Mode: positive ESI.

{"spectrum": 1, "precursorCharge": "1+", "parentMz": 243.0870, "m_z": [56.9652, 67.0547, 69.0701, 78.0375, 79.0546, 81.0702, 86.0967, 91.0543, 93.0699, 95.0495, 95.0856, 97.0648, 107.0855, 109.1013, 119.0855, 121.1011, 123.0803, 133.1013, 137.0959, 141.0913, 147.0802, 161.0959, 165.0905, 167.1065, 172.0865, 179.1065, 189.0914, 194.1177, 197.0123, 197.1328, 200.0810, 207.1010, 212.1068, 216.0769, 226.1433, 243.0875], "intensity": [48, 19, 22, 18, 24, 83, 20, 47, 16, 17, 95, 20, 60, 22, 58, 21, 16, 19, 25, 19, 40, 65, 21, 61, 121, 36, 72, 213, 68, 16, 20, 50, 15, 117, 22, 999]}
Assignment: Composition C12H11N4O2+; not identified further. This scan alone may not settle the call. Retention 2.7 min.

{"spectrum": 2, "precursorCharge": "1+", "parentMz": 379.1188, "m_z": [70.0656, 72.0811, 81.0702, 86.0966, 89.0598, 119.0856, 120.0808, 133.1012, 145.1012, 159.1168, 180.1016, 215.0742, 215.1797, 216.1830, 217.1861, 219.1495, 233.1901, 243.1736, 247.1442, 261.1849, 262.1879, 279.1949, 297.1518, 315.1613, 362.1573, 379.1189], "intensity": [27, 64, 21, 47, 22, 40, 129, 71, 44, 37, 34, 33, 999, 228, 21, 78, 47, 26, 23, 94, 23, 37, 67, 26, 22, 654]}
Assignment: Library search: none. No formula scored well. Small ions: 133.1012 C10H13+, 120.0808 C8H10N+, 72.0811 C4H10N+. Retention 2.7 min.

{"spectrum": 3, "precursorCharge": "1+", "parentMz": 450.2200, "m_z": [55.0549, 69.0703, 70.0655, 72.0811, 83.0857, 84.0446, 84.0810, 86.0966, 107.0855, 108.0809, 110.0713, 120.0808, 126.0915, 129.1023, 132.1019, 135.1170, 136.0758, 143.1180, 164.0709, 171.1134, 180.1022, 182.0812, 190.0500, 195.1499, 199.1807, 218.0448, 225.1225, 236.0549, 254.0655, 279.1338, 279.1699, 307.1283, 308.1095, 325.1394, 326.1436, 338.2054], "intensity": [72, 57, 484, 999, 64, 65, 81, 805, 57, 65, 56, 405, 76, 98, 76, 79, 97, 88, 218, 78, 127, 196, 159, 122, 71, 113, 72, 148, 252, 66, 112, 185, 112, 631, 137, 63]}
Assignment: Ion C22H32N3O7+, likely [M+H]+ of C22H31N3O7; structure open. Confidence 0.74. Retention 2.7 min.
Peaks:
55.0549: C4H7+
69.0703: C5H9+
70.0655: C4H8N+
72.0811: C4H10N+
83.0857: C6H11+
84.0446: C4H6NO+
84.0810: C5H10N+
86.0966: C5H12N+
107.0855: C8H11+
108.0809: C7H10N+
110.0713: C5H8N3+
120.0808: C8H10N+
126.0915: C7H12NO+
129.1023: C6H13N2O+
132.1019: C6H14NO2+
135.1170: C10H15+
136.0758: C8H10NO+
143.1180: C7H15N2O+
164.0709: C9H10NO2+
171.1134: C8H15N2O2+
180.1022: C10H14NO2+
182.0812: C9H12NO3+
190.0500: C10H8NO3+
195.1499: C11H19N2O+
199.1807: C11H23N2O+
218.0448: C11H8NO4+
225.1225: C11H17N2O3+
236.0549: C11H10NO5+
254.0655: C11H12NO6+
279.1338: C14H19N2O4+
279.1699: C15H23N2O3+
307.1283: C15H19N2O5+
325.1394: C15H21N2O6+

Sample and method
Organism: Rattus norvegicus
Instrument: Q Exactive
Run details: material: feces
Dataset: ONR RatStudy
Accession: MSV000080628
